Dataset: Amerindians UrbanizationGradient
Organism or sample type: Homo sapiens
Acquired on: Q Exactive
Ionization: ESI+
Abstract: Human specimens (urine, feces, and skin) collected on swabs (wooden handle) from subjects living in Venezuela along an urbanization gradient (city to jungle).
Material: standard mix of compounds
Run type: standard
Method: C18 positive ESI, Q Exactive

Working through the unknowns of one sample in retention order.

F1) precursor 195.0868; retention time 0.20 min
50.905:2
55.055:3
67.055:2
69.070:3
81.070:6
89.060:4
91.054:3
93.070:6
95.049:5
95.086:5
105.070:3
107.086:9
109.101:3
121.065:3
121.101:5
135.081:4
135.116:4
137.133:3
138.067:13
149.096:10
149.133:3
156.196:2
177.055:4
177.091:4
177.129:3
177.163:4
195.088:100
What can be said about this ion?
By mass alone: 138.067 C6H8N3O+, 89.060 C4H9O2+. Commonly read as 89.060 (polyethylene glycol unit), though other structures fit.

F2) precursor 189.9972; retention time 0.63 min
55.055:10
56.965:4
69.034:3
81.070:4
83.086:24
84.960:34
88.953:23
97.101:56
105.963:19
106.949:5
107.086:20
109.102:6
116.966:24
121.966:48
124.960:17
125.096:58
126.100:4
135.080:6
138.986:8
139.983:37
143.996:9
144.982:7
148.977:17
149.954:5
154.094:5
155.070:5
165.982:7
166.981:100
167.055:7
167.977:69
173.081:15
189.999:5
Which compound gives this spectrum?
Likely inorganic or metal-containing ion. Confidence 0.80.

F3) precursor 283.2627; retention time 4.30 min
52.076:7
57.070:41 C4H9+
69.070:17 C5H9+
71.086:39 C5H11+
81.070:12 C6H9+
83.086:12 C6H11+
89.060:63
91.054:11 C7H7+ (C11H28O2 lost)
95.086:29 C7H11+ (C11H24O2 lost)
97.101:16 C7H13+ (C11H22O2 lost)
99.044:10 C5H7O2+ (C13H28 lost)
101.060:9 C5H9O2+ (C13H26 lost)
107.086:11 C8H11+ (C10H24O2 lost)
111.081:12 C7H11O+ (C11H24O lost)
119.085:8 C9H11+ (C9H24O2 lost)
121.101:11 C9H13+ (C9H22O2 lost)
125.096:10 C8H13O+ (C10H22O lost)
133.086:35
135.117:14 C10H15+ (C8H20O2 lost)
145.100:8
147.920:8
149.134:10
175.895:7
177.113:9
205.123:8
239.149:14
242.284:100
247.133:10
265.143:17
Annotation?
Tentative composition C18H35O2+. Confidence 0.69.

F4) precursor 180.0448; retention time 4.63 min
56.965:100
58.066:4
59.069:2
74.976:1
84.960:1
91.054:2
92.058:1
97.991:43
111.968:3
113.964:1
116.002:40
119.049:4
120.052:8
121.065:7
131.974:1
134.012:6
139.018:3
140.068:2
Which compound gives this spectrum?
Reads as calcium adduct ion (CaC6H10N3O+). Confidence 0.77.

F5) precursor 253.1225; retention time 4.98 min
57.070:19 C4H9+ (C13H8O2 lost)
67.055:6 C5H7+ (C12H10O2 lost)
69.070:7 C5H9+ (C12H8O2 lost)
71.086:5 C5H11+ (C12H6O2 lost)
81.070:22 C6H9+ (C11H8O2 lost)
83.086:24 C6H11+ (C11H6O2 lost)
87.044:6 C4H7O2+ (C13H10 lost)
91.054:7 C7H7+ (C10H10O2 lost)
93.062:4
93.933:4
95.086:21 C7H11+ (C10H6O2 lost)
97.101:7
99.044:6 C5H7O2+ (C12H10 lost)
104.107:5
105.034:84 C7H5O+ (C10H12O lost)
105.070:50 C8H9+ (C9H8O2 lost)
107.049:9 C7H7O+ (C10H10O lost)
107.086:5 C8H11+ (C9H6O2 lost)
109.101:19
117.070:6 C9H9+ (C8H8O2 lost)
121.065:7 C8H9O+ (C9H8O lost)
121.102:6 C9H13+ (C8H4O2 lost)
123.117:8
125.059:5 C7H9O2+ (C10H8 lost)
129.070:23 C10H9+ (C7H8O2 lost)
131.086:6 C10H11+ (C7H6O2 lost)
133.065:100 C9H9O+ (C8H8O lost)
133.101:6 C10H13+ (C7H4O2 lost)
135.116:5
141.054:10
147.117:7
173.059:20 C11H9O2+ (C6H8 lost)
197.117:38
199.150:5
235.171:5
What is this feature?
Likely formula C17H16O2 ([M+H]+, ion C17H17O2+). Confidence 0.85.

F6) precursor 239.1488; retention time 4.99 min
55.055:6 C4H7+ (C6H16O6 lost)
56.965:5
57.070:12 C4H9+ (C6H14O6 lost)
59.050:6 C3H7O+ (C7H16O5 lost)
67.055:7 C5H7+ (C5H16O6 lost)
69.070:8 C5H9+ (C5H14O6 lost)
81.070:10 C6H9+ (C4H14O6 lost)
83.086:7 C6H11+ (C4H12O6 lost)
85.065:8 C5H9O+ (C5H14O5 lost)
89.060:100 C4H9O2+ (C6H14O4 lost)
91.054:9 C7H7+ (C3H16O6 lost)
95.049:7 C6H7O+ (C4H16O5 lost)
95.086:20 C7H11+ (C3H12O6 lost)
97.101:6 C7H13+ (C3H10O6 lost)
105.070:8 C8H9+ (C2H14O6 lost)
107.085:6 C8H11+ (C2H12O6 lost)
109.065:8 C7H9O+ (C3H14O5 lost)
109.101:22 C8H13+ (C2H10O6 lost)
113.010:5
113.059:6 C6H9O2+ (C4H14O4 lost)
123.081:22 C8H11O+ (C2H12O5 lost)
131.086:5 C10H11+ (H12O6 lost)
133.086:54 C6H13O3+ (C4H10O3 lost)
133.102:8
135.117:5
147.118:8
149.170:5
149.926:5
187.117:7
196.122:8
221.119:8
Which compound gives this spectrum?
Likely formula C10H22O6 ([M+H]+, ion C10H23O6+). Confidence 0.80.
Chance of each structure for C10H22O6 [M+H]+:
  pentaethylene glycol, OCCOCCOCCOCCOCCO, p=0.43
  other, p=0.57

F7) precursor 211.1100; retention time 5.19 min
55.055:6 C4H7+ (C11H8O lost)
57.034:6 C3H5O+ (C12H10 lost)
57.070:9 C4H9+ (C11H6O lost)
67.055:6 C5H7+ (C10H8O lost)
69.070:10 C5H9+ (C10H6O lost)
71.049:5 C4H7O+ (C11H8 lost)
71.086:5
81.070:9 C6H9+ (C9H6O lost)
83.049:7 C5H7O+ (C10H8 lost)
83.086:25
88.953:8
91.054:6 C7H7+ (C8H8O lost)
95.049:6 C6H7O+ (C9H8 lost)
95.086:28 C7H11+ (C8H4O lost)
98.984:22
99.044:29
105.034:100 C7H5O+ (C8H10 lost)
105.070:6 C8H9+ (C7H6O lost)
107.086:16 C8H11+ (C7H4O lost)
109.065:6 C7H9O+ (C8H6 lost)
109.101:22
119.049:89 C8H7O+ (C7H8 lost)
119.085:6 C9H11+ (C6H4O lost)
123.081:8 C8H11O+ (C7H4 lost)
123.117:8
126.091:19
133.065:27 C9H9O+ (C6H6 lost)
133.102:10
135.080:6 C9H11O+ (C6H4 lost)
135.117:10
147.990:8
151.112:7
193.122:7
193.157:6
194.118:10
211.113:54 precursor
What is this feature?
Likely formula C15H14O ([M+H]+, ion C15H15O+). Confidence 0.83.

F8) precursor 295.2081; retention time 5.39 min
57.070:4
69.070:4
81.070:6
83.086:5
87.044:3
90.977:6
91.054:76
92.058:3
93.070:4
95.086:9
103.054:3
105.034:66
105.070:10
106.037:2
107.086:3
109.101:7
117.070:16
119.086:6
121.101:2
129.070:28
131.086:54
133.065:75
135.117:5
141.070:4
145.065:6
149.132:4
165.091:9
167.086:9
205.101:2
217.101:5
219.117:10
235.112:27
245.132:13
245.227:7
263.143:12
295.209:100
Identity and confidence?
By mass alone: 167.086 C13H11+, 149.132 C11H17+, 135.117 C10H15+, 119.086 C9H11+, 109.101 C8H13+, 105.070 C8H9+, 95.086 C7H11+, 91.054 C7H7+, 83.086 C6H11+, 81.070 C6H9+, 69.070 C5H9+, 57.070 C4H9+. Commonly read as 91.054 (benzyl or tropylium), though other structures fit.

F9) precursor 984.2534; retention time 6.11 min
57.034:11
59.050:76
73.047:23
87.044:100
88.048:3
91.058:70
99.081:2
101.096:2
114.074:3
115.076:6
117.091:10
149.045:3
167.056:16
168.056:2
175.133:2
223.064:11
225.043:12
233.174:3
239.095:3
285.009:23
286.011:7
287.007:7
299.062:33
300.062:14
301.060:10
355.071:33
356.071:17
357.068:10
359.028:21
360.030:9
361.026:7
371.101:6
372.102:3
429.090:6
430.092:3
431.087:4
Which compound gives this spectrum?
Likely siloxane background ion. Confidence 0.95.

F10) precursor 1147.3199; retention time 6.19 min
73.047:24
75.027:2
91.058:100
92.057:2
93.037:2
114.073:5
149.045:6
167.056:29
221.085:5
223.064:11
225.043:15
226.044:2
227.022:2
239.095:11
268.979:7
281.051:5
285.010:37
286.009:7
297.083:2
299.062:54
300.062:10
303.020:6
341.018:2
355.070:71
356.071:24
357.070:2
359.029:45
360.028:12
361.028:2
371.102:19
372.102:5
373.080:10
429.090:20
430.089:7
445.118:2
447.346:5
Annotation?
Likely siloxane background ion. Confidence 0.95.

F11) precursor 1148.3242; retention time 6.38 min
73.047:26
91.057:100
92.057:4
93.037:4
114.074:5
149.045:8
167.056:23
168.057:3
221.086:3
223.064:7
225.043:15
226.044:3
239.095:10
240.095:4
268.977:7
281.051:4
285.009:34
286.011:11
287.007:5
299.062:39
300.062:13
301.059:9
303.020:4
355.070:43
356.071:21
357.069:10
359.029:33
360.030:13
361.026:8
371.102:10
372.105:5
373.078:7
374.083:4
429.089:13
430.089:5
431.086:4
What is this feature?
Likely siloxane background ion. Confidence 0.95.

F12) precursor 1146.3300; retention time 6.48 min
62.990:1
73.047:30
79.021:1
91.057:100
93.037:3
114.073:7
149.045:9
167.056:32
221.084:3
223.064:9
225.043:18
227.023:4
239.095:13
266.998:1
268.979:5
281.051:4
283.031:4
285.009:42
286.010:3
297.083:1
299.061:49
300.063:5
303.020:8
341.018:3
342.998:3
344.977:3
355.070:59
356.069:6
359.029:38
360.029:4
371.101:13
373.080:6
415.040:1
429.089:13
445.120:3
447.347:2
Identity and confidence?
Likely siloxane background ion. Confidence 0.95.

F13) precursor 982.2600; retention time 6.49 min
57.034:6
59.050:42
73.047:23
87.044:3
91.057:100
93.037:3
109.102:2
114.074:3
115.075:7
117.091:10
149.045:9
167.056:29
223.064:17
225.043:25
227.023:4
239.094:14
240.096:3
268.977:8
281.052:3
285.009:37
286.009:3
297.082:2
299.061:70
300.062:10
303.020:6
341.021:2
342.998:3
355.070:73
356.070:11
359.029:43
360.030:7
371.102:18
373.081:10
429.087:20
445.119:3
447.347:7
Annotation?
Likely siloxane background ion. Confidence 0.95.

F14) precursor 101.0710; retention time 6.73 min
55.055:3
56.050:3
57.070:7
58.029:1
58.053:2
58.066:9 C3H8N+ (HNCO lost)
59.061:100 C2H7N2+ (C2H2O lost)
60.045:70 C2H6NO+ (C2H3N lost)
60.081:1
61.040:1
72.068:2
83.086:6
84.081:2
101.071:6 precursor
What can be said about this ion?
Tentative composition C4H9N2O+. Confidence 0.88.

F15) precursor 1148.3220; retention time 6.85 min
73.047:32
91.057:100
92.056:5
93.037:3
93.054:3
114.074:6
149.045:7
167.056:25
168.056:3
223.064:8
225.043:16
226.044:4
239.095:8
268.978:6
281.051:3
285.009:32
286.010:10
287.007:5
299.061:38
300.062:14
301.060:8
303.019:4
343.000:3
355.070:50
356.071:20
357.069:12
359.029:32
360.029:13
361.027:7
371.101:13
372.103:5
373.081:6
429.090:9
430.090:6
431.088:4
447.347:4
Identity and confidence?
Likely siloxane background ion. Confidence 0.95.

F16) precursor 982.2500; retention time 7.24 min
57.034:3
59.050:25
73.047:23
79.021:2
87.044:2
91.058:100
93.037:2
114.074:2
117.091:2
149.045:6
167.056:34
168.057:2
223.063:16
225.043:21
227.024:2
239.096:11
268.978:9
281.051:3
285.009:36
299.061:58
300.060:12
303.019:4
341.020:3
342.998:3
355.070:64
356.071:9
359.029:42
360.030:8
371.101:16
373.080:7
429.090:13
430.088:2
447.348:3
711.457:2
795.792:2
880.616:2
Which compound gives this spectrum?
Likely siloxane background ion. Confidence 0.95.
